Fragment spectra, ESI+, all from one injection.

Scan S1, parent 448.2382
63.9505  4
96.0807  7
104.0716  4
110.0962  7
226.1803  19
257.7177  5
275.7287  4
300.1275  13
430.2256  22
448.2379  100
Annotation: Fragments with one fitting formula: 110.0962 C7H12N+, 96.0807 C6H10N+. Formula candidates: C21H38NO7S+, score 0.14. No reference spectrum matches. RT = 323 s

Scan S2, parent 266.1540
55.0547  5 = C4H7+
67.0545  2 = C5H7+
69.0703  5 = C5H9+
71.0858  11 = C5H11+
81.0700  4 = C6H9+
83.0858  3 = C6H11+
86.0966  2 = C5H12N+
88.1121  30
93.0700  2 = C7H9+
95.0855  7 = C7H11+
97.1013  4 = C7H13+
105.0701  1
114.0911  1 = C6H12NO+
119.0853  2 = C9H11+
121.1010  1
133.1012  1 = C10H13+
137.1325  3
156.1385  2
161.1324  4 = C12H17+
170.1537  2
179.1423  1
184.1699  2
198.1856  1
206.0970  1 = C15H12N+ (C3H8O lost)
207.1044  2
222.0913  2 = C15H12NO+ (C3H8 lost)
249.1513  2
264.1378  5
266.1539  100 = precursor
Annotation: Best ion formula, uncertain: C18H20NO+. Estimated probability 0.80. RT = 327 s

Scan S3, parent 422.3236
154.0838  100 = C6H13NNaO2+
291.2291  39 = C17H32NaO2+
422.3238  95 = precursor
Annotation: Best ion formula, uncertain: C23H45NNaO4+. Estimated probability 0.71. RT = 330 s.
Candidates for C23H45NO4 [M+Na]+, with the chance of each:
  8-[4-(dimethylamino)butanoyloxy]heptadecanoic acid, CCCCCCCCCC(CCCCCCC(=O)O)OC(=O)CCCN(C)C 0.11
  9-[4-(dimethylamino)butanoyloxy]heptadecanoic acid, CCCCCCCCC(CCCCCCCC(=O)O)OC(=O)CCCN(C)C 0.03
  other 0.86

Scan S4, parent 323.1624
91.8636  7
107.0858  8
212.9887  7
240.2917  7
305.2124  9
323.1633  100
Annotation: Best ion formula, uncertain: C21H23O3+. A better scan would help confirm this. RT = 330 s

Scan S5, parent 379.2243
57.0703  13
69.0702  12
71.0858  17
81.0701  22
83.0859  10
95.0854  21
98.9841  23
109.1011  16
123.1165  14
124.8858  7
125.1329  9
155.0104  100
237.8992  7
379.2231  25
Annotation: Formula candidates: C18H36O6P+, score 0.62. If right, neutral C18H35O6P, [M+H]+. If C18H36O6P+: peaks explained: 155.0104 C3H8O5P+, 125.1329 C9H17+, 123.1165 C9H15+, 109.1011 C8H13+, 98.9841 H4O4P+, 95.0854 C7H11+, 83.0859 C6H11+, 81.0701 C6H9+, 71.0858 C5H11+, 69.0702 C5H9+, 57.0703 C4H9+. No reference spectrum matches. RT = 332 s

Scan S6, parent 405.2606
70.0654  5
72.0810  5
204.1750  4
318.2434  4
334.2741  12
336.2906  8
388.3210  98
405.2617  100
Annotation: Best ion formula, uncertain: C22H38NaO5+. Another ion of the same compound would help confirm this. RT = 334 s

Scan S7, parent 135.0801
79.0544  4
91.0542  12 = C7H7+ (C2H4O lost)
105.0699  11 = C8H9+ (CH2O lost)
107.0855  100 = C8H11+ (CO lost)
109.0647  7 = C7H9O+ (C2H2 lost)
135.0803  10 = precursor
Annotation: C9H11O+; most likely C9H10O as [M+H]+. No structure assigned. Estimated probability 0.88. RT = 334 s.
Candidates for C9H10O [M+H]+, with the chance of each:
  3,4-Dimethylbenzaldehyde, Cc1ccc(C=O)cc1C 0.15
  2,4-Dimethylbenzaldehyde, Cc1ccc(C=O)c(C)c1 0.07
  3,5-Dimethylbenzaldehyde, Cc1cc(C)cc(C=O)c1 0.04
  other 0.74

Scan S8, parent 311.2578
55.0547  28 = C4H7+
57.0339  23 = C3H5O+
57.0704  19 = C4H9+
67.0546  23 = C5H7+
69.0702  59 = C5H9+
71.0495  2
71.0859  12 = C5H11+
79.0544  10 = C6H7+
81.0700  42 = C6H9+
83.0856  49 = C6H11+
85.0645  2 = C5H9O+
85.1013  5 = C6H13+
93.0699  18 = C7H9+
95.0855  39 = C7H11+
97.0651  7 = C6H9O+
97.1011  33 = C7H13+
99.0804  3 = C6H11O+
107.0858  15 = C8H11+
109.1013  16 = C8H13+
111.0805  8 = C7H11O+
111.1165  7 = C8H15+
121.1012  37 = C9H13+
123.1167  11 = C9H15+
125.0959  3 = C8H13O+
135.1166  28 = C10H15+
137.1326  7 = C10H17+
139.1117  3 = C9H15O+
142.9388  12
149.1326  14 = C11H17+
153.1267  3 = C10H17O+
163.1476  3 = C12H19+
219.2108  11 = C16H27+ (C3H8O3 lost)
237.2214  11 = C16H29O+ (C3H6O2 lost)
266.1414  3
294.2821  3
311.2581  100 = precursor
Annotation: C19H35O3+; most likely C19H36O4 as [M+H-H2O]+. No structure assigned. Estimated probability 0.89. RT = 338 s

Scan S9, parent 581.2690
57.9155  5
120.9660  14
125.1320  5 = C9H17+
156.1822  5
195.0025  7 = C3H9NaO6P+
299.2585  36 = C18H35O3+
401.2076  8 = C18H35NaO6P+
419.2165  100 = C18H37NaO7P+
488.4710  8
Annotation: Likely the lipid LPI 15:0 (C24H47O12P, [M+Na]+). Estimated probability 0.71. RT = 339 s

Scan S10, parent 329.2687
55.0547  35 = C4H7+
57.0703  41 = C4H9+
67.0546  62 = C5H7+
69.0702  48 = C5H9+
71.0490  15 = C4H7O+
79.0543  30 = C6H7+
81.0701  62 = C6H9+
83.0857  52 = C6H11+
91.8688  21
93.0699  38 = C7H9+
95.0855  69 = C7H11+
97.1011  38 = C7H13+
105.0699  20 = C8H9+
107.0855  32 = C8H11+
109.1012  20 = C8H13+
111.0806  20 = C7H11O+
117.0697  64 = C9H9+
119.0860  24 = C9H11+
121.1013  100 = C9H13+
123.1167  34 = C9H15+
129.0698  42 = C10H9+
131.0853  66 = C10H11+
135.1167  84 = C10H15+
137.1317  21 = C10H17+
143.0850  21 = C11H11+
145.1007  34 = C11H13+
149.1322  30 = C11H17+
159.1163  18 = C12H15+
163.1470  16
187.1479  16
201.1633  23
209.1312  20
213.1626  15
219.2106  68 = C16H27+
237.2213  38 = C16H29O+ (C3H8O3 lost)
311.2336  16
Annotation: C19H37O4+; most likely C19H36O4 as [M+H]+. No structure assigned. Estimated probability 0.89. RT = 340 s

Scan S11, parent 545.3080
57.0340  17 = C3H5O+
57.0703  40 = C4H9+
69.0703  5 = C5H9+
71.0858  44 = C5H11+
75.0443  99 = C3H7O2+
81.0336  21 = C5H5O+
83.0857  3
85.0284  5 = C4H5O2+
85.1013  32 = C6H13+
97.1012  4 = C7H13+
98.9842  100 = H4O4P+
99.0441  7 = C5H7O2+
99.1168  3
109.0284  36 = C6H5O2+
127.0388  25 = C6H7O3+
145.0496  10 = C6H9O4+
155.0103  9 = C3H8O5P+
163.0595  9 = C6H11O5+
173.0211  10 = C3H10O6P+
261.0369  53 = C6H14O9P+
285.2785  19 = C18H37O2+
383.2546  8 = C18H40O6P+
Annotation: A weak lead: LPI O-15:0, C24H49O11P, [M+H]+. Estimated probability 0.80. RT = 342 s

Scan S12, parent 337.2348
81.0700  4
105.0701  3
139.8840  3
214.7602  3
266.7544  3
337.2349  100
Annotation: Composition C18H34NaO4+; not identified further. Another ion of the same compound would help confirm this. RT = 342 s

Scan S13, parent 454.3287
57.0704  4
58.0656  3
86.0965  10 = C5H12N+
104.1069  100 = C5H14NO+
124.9996  5 = C2H6O4P+
184.0730  12 = C5H15NO4P+
299.2576  13 = C18H35O3+
454.3288  16 = precursor
Annotation: Likely the lipid LPC O-14:0 (C22H48NO6P, [M+H]+). Estimated probability 0.78. RT = 350 s

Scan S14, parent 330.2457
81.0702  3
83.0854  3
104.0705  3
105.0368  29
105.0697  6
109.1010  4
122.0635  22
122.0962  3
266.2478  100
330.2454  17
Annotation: Fragments with one fitting formula: 105.0697 C8H9+. Formula candidates: C18H36NO2S+, score 0.39. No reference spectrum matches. RT = 351 s

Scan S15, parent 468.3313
81.0700  4
84.0809  54 = C5H10N+
95.0856  6 = C7H11+
104.1070  4 = C5H14NO+
109.1011  3
130.0862  100 = C6H12NO2+
184.0737  3
191.1789  3
468.3322  40 = precursor
Annotation: Best ion formula, uncertain: C26H46NO6+. Estimated probability 0.53. RT = 353 s

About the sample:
Source given for the study: environmental samples
Mass spectrometer: Q Exactive
This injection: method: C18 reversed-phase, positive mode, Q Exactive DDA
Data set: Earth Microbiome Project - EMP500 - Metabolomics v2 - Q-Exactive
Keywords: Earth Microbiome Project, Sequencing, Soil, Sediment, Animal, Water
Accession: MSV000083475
